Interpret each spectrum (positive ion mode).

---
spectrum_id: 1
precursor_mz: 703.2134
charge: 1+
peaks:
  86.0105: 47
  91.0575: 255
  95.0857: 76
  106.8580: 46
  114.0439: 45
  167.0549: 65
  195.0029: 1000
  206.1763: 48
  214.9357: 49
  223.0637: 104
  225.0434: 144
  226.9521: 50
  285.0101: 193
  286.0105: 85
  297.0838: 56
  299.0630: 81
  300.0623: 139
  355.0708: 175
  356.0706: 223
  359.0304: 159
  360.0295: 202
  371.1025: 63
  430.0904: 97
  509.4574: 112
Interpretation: Likely siloxane background ion. This scan alone may not settle the call. Observed at 361 s.

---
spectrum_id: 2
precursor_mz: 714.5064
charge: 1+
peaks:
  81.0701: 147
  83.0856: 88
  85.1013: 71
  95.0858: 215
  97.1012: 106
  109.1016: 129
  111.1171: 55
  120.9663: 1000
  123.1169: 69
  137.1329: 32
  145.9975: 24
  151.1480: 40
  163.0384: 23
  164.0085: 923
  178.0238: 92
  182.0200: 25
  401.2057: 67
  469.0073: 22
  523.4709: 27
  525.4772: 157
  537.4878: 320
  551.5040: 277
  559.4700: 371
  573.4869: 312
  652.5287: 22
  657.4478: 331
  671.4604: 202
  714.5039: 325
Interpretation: Composition C37H74NNaO8P+; not identified further. Observed at 460 s.
Assigned peaks: 81.0701 = C6H9+; 83.0856 = C6H11+; 85.1013 = C6H13+; 95.0858 = C7H11+; 97.1012 = C7H13+; 109.1016 = C8H13+; 111.1171 = C8H15+; 123.1169 = C9H15+; 151.1480 = C11H19+; 164.0085 = C2H8NNaO4P+; 178.0238 = C3H10NNaO4P+; 401.2057 = C18H35NaO6P+; 573.4869 = C35H66NaO4+; 657.4478 = C34H67NaO8P+; 671.4604 = C35H69NaO8P+; 714.5039 = precursor

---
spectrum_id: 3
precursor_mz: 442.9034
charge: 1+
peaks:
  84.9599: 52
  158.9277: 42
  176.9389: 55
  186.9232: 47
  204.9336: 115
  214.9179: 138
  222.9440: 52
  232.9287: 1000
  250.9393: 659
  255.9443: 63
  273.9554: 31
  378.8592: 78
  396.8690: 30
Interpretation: Likely inorganic or metal-containing ion. Observed at 473 s.

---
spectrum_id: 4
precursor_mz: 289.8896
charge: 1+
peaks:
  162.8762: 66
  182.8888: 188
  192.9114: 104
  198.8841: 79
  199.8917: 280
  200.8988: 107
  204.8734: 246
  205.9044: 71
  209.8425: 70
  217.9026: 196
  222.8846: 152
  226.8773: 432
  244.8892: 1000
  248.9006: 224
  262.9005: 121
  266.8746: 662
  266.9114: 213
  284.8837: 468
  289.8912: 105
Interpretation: Likely inorganic or metal-containing ion. Observed at 468 s.

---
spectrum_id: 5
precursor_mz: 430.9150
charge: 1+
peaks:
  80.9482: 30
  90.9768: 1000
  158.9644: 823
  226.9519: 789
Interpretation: Reads as salt cluster ion (C6H6O12Na7+). Observed at 464 s.

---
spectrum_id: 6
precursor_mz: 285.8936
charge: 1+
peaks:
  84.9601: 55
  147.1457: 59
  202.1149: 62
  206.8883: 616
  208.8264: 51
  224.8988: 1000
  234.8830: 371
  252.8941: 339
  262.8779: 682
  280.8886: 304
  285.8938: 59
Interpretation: Likely inorganic or metal-containing ion. Observed at 469 s.

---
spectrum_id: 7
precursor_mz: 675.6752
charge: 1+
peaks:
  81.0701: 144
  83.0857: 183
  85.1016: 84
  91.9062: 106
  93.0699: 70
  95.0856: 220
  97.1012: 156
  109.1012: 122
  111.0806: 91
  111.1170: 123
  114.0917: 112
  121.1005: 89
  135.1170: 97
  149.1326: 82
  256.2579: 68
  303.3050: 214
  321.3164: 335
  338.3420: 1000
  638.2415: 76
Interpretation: A weak lead: FA 22:1 amide, C22H43NO, [2M+H]+. Another ion of the same compound would help confirm this. Observed at 373 s.
Assigned peaks: 81.0701 = C6H9+; 83.0857 = C6H11+; 85.1016 = C6H13+; 93.0699 = C7H9+; 95.0856 = C7H11+; 97.1012 = C7H13+; 109.1012 = C8H13+; 111.0806 = C7H11O+; 111.1170 = C8H15+; 114.0917 = C6H12NO+; 121.1005 = C9H13+; 135.1170 = C10H15+; 149.1326 = C11H17+; 303.3050 = C22H39+; 321.3164 = C22H41O+; 338.3420 = C22H44NO+

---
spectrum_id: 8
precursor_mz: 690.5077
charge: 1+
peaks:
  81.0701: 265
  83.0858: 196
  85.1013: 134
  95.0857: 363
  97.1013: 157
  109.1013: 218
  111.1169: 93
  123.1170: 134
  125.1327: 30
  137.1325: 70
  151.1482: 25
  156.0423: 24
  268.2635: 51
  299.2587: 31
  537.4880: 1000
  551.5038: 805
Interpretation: Likely formula C37H69O8P ([M+NH4]+, ion C37H73NO8P+). Observed at 354 s.
Assigned peaks: 81.0701 = C6H9+; 83.0858 = C6H11+; 85.1013 = C6H13+; 95.0857 = C7H11+; 97.1013 = C7H13+; 109.1013 = C8H13+; 111.1169 = C8H15+; 123.1170 = C9H15+; 137.1325 = C10H17+; 268.2635 = C17H34NO+; 537.4880 = C34H65O4+; 551.5038 = C35H67O4+
Chance of each structure for C37H72NO8P [M+H]+: CCCCCCCCCCCCCCCC(=O)OCC(COP(=O)(O)CC(N)=O)OC(=O)CCCCCCCCCCCCCCC 19%; something else 81%

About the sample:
Species: Bacillus subtilis
MS platform: Q Exactive
Preparation in this study: Cells grown in LB, quenched in cold methanol, sonicated, dried, resuspended in 50% methanol with 1% formic acid. Q Exactive, C18 Kinetex column, water/acetonitrile with formic acid gradient, positive mode data-dependent MS/MS.
Study: Bacillus-Fungus interaction IV
